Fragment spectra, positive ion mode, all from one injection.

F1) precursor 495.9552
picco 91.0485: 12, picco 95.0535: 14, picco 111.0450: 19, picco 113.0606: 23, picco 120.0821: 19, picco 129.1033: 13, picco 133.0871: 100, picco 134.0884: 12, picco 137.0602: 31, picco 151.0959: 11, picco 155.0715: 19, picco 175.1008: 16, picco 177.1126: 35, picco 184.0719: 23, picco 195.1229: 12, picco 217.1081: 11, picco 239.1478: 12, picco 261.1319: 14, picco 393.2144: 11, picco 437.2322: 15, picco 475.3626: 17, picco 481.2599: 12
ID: Formula candidates: C13H18BrCl2KN5O4+ (63% of fragment height). By mass alone: 129.1033 C6H13N2O+, 120.0821 C8H10N+, 113.0606 C6H9O2+, 111.0450 C6H7O2+. Commonly read as 120.0821 (phenylalanine immonium), though other structures fit. Elutes at 5.2 min.

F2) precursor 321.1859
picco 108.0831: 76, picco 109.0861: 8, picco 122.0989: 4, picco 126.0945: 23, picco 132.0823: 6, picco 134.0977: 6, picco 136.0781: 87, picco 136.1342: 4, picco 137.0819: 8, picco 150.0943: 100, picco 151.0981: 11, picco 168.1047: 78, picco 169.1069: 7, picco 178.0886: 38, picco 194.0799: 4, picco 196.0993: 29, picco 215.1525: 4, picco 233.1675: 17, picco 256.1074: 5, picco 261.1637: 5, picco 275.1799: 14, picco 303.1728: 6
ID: Neutral losses: CH2O2 to 275.1799. By mass alone: 134.0977 C9H12N+. Elutes at 5.1 min.

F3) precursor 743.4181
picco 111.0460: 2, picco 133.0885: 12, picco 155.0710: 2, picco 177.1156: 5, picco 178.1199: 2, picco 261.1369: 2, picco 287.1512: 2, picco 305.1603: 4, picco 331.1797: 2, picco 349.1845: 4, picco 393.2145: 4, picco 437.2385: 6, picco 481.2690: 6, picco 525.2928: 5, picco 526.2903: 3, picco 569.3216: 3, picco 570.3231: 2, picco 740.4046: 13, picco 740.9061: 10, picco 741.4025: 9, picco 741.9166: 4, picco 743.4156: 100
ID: By mass alone: 155.0710 C8H11O3+. Elutes at 5.0 min.

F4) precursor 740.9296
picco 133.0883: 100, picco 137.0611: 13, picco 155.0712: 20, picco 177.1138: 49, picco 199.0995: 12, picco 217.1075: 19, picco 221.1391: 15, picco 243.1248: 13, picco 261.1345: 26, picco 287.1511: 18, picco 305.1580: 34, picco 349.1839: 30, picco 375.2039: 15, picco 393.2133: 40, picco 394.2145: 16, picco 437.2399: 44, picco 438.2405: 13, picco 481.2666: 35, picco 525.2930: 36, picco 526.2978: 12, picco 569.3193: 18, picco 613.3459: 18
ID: By mass alone: 155.0712 C8H11O3+, 137.0611 C8H9O2+. Elutes at 5.1 min.

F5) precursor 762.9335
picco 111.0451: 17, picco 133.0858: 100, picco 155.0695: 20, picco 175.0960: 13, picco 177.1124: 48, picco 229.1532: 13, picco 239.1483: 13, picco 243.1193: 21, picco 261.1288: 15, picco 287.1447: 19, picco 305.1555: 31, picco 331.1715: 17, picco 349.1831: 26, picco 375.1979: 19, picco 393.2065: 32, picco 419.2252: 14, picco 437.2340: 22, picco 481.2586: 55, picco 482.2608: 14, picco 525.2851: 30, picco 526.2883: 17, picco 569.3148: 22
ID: By mass alone: 111.0451 C6H7O2+. Elutes at 5.2 min.

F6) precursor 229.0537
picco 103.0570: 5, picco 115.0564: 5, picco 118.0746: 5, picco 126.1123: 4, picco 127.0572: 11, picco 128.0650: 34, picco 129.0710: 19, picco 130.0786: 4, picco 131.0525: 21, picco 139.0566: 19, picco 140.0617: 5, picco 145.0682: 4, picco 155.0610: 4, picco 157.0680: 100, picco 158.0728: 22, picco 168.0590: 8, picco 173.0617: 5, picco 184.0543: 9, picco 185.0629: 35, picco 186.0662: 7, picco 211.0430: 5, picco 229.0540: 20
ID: Formula candidates: C10H13O4S+ (64% of fragment height). If right, neutral C10H12O4S, [M+H]+. Under C10H13O4S+: fragments: 211.0430 C10H11O3S+, 185.0629 C9H13O2S+, 157.0680 C8H13OS+, 145.0682 C7H13OS+, 131.0525 C6H11OS+, 129.0710 C10H9+, 127.0572 C7H11S+. Elutes at 5.1 min.

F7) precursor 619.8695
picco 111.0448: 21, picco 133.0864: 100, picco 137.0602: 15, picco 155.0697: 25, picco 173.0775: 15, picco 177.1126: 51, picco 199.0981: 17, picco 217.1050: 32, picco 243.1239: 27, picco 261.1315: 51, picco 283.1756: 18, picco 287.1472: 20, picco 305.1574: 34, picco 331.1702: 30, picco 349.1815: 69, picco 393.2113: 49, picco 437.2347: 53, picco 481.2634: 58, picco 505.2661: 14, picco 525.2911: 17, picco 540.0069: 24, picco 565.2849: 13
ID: Reads as inorganic or metal-containing ion. A better scan would help confirm this. Estimated probability 0.69. Elutes at 4.9 min.

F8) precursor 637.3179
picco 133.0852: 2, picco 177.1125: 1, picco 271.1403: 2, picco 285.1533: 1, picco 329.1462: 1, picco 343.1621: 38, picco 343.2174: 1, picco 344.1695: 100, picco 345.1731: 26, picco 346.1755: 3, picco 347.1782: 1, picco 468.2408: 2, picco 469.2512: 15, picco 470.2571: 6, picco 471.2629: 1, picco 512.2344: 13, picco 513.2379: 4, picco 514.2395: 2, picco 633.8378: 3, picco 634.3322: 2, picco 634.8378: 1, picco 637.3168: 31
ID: Formula candidates: C28H49N2O14+ (85% of fragment height). Elutes at 4.9 min.

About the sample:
Species: Homo sapiens
Mass spectrometer: maXis
Study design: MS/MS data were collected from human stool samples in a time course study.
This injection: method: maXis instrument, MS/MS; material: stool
Title: Human Stool Study from Human Stool
